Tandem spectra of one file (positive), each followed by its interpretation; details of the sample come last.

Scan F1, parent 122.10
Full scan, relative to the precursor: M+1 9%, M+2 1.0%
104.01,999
Ion formula probably C8H12N+. The call may need more than this one scan. RT = 1268 s Collision energy 35.

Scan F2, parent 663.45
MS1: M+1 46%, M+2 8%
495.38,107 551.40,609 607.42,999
[M+H]+ of C42H63O4P; a weak lead is Tris(2,4-di-tert-butylphenyl)phosphate, CC(C)(C)c1ccc(OP(=O)(Oc2ccc(C(C)(C)C)cc2C(C)(C)C)Oc2ccc(C(C)(C)C)cc2C(C)(C)C)c(C(C)(C)C)c1 or something close to it. The call may need more than this one scan. (p = 0.52). RT = 1276 s Collision energy 35.
Structure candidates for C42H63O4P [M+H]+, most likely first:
  Tris(2,4-di-tert-butylphenyl)phosphate, CC(C)(C)c1ccc(OP(=O)(Oc2ccc(C(C)(C)C)cc2C(C)(C)C)Oc2ccc(C(C)(C)C)cc2C(C)(C)C)c(C(C)(C)C)c1, p=32%
  tris(3,5-ditert-butylphenyl) phosphate, CC(C)(C)c1cc(OP(=O)(Oc2cc(C(C)(C)C)cc(C(C)(C)C)c2)Oc2cc(C(C)(C)C)cc(C(C)(C)C)c2)cc(C(C)(C)C)c1, p=5%
  tris(2,4-dibutylphenyl) phosphate, CCCCc1ccc(OP(=O)(Oc2ccc(CCCC)cc2CCCC)Oc2ccc(CCCC)cc2CCCC)c(CCCC)c1, p=4%
  tris(2,6-ditert-butylphenyl) phosphate, CC(C)(C)c1cccc(C(C)(C)C)c1OP(=O)(Oc1c(C(C)(C)C)cccc1C(C)(C)C)Oc1c(C(C)(C)C)cccc1C(C)(C)C, p=3%
  tris[3,5-di(butan-2-yl)phenyl] phosphate, CCC(C)c1cc(OP(=O)(Oc2cc(C(C)CC)cc(C(C)CC)c2)Oc2cc(C(C)CC)cc(C(C)CC)c2)cc(C(C)CC)c1, p=3%
  not listed, p=53%

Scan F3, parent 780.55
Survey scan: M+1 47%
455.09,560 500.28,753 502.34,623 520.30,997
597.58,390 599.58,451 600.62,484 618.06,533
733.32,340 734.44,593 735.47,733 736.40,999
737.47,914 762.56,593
Ion formula probably C44H79NO8P+. The call may need more than this one scan. RT = 1295 s Collision energy 35.

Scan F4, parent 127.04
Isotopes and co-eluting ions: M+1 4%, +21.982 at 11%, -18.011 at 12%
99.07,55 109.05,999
Ion formula probably C6H7O3+. The call may need more than this one scan. RT = 1401 s Collision energy 35.

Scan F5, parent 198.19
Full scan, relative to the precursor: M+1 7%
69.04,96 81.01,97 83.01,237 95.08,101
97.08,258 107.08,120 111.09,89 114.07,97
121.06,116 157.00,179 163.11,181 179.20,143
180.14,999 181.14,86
Ion formula probably C12H24NO+. The call may need more than this one scan. RT = 1407 s Collision energy 35.

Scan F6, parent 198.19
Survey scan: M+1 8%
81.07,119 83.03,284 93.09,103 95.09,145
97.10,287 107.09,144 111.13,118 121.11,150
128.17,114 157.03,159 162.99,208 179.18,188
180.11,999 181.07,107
Ion formula probably C12H24NO+. The call may need more than this one scan. RT = 1448 s Collision energy 35.

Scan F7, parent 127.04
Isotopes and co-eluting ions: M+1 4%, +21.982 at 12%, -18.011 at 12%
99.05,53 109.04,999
Ion formula probably C6H7O3+. The call may need more than this one scan. RT = 1465 s Collision energy 35.
